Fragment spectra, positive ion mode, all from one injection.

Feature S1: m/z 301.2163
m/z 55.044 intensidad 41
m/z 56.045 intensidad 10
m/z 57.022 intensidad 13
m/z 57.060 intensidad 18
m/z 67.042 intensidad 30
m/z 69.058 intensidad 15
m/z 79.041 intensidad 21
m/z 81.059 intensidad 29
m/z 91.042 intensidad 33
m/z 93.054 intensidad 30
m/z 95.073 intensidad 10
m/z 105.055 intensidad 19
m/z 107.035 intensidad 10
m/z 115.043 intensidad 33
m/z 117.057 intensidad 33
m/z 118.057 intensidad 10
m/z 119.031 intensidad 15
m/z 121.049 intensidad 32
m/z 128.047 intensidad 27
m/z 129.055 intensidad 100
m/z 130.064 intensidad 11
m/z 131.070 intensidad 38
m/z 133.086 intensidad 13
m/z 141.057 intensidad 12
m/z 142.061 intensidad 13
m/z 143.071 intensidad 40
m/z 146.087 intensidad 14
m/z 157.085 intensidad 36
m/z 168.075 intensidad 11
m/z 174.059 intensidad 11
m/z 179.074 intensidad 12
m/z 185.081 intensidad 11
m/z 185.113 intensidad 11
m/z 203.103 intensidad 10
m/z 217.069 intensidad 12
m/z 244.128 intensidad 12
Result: The ion is C20H29O2+. This scan alone may not settle the call. Some main peaks are unassigned, so the spectrum may be mixed. Eluted at 2.1 min.

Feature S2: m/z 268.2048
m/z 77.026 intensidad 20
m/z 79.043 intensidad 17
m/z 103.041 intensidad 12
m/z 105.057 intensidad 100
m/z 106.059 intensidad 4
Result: Tentative composition C19H26N+. This scan alone may not settle the call. Eluted at 2.2 min.

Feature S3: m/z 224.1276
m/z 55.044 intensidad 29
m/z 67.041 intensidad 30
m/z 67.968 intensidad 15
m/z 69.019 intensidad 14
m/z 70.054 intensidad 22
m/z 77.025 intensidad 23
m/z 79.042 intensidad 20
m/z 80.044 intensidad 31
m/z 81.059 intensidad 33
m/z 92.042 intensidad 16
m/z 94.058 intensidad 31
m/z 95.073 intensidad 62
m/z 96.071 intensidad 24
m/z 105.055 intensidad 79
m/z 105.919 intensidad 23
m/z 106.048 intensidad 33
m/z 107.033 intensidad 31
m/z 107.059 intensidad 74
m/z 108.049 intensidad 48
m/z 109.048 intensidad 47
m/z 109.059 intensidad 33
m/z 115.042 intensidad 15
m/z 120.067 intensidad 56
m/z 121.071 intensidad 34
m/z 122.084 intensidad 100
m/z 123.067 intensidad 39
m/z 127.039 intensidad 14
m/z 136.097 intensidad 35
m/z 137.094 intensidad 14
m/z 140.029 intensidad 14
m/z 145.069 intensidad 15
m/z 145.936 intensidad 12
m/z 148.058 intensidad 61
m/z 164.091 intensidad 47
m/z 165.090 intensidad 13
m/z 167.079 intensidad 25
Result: Tentative composition C12H18NO3+. Some main peaks are unassigned, so the spectrum may be mixed. Eluted at 2.2 min.

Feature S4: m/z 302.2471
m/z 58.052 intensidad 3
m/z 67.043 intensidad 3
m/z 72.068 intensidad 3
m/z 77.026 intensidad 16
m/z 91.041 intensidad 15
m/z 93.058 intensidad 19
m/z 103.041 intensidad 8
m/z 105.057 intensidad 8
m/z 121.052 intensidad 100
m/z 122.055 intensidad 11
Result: Candidate ion formulas, none certain: C20H32NO+ (score 0.72, explains 61%). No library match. Eluted at 2.2 min.

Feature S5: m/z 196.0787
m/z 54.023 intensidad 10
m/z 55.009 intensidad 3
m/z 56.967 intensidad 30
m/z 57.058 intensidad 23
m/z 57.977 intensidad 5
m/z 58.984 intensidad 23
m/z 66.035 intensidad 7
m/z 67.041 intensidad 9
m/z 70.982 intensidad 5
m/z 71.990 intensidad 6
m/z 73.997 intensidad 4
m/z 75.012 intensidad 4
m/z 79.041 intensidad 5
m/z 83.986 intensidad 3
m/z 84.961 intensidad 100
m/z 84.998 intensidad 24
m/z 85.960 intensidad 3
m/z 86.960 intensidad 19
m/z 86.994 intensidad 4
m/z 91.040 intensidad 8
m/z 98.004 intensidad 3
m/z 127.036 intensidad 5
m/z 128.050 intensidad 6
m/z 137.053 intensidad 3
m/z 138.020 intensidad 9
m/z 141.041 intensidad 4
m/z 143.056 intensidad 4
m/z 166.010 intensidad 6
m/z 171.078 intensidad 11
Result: Low-mass fragments fit 66.035 C4H4N+. No formula scored well. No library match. Eluted at 2.3 min.

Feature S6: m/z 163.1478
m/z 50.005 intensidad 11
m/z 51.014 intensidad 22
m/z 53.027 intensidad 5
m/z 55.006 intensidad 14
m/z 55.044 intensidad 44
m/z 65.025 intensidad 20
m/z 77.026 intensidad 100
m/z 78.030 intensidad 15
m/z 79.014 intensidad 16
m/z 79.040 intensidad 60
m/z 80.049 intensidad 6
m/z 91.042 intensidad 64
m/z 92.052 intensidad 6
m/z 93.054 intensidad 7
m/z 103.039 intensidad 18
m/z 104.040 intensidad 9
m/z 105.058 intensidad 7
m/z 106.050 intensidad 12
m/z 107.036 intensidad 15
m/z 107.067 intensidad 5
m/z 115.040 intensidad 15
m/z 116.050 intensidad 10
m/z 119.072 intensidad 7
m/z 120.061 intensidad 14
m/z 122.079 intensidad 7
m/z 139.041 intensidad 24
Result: No formula scored well. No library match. Eluted at 2.3 min.

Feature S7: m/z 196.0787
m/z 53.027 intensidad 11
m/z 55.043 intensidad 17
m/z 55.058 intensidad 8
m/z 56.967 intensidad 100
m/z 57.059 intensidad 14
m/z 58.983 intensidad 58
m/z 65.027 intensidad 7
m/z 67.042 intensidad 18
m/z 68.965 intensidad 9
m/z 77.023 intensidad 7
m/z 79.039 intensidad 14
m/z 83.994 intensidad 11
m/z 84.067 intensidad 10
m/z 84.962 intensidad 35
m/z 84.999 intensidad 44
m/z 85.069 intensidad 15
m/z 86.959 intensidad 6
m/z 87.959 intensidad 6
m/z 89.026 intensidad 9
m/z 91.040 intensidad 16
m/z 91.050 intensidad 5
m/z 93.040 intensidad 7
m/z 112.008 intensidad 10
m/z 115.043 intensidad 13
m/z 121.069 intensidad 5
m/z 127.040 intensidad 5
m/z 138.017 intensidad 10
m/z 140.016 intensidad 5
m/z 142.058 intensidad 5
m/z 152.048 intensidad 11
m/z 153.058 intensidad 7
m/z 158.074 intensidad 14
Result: No formula scored well. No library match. Eluted at 2.4 min.

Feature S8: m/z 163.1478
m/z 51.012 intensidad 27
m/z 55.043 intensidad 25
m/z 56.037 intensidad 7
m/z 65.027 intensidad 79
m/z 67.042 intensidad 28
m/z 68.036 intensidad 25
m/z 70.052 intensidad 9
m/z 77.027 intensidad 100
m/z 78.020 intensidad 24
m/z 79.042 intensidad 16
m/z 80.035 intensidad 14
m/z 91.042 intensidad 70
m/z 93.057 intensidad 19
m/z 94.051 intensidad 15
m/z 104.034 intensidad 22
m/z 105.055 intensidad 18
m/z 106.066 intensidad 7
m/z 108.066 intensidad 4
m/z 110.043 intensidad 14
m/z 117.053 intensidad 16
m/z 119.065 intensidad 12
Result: No formula scored well. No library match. Eluted at 2.4 min.

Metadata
Organism listed for the study: Marine sponges, algae and tunicates
Study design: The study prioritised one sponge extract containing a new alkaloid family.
Run details: method: UPLC-QTOF MS/MS, Agilent 6545; extract: n-BuOH partition of EtOH extract; material: marine sponge n-BuOH extract
Dataset: Marine Specimens Lab
Repository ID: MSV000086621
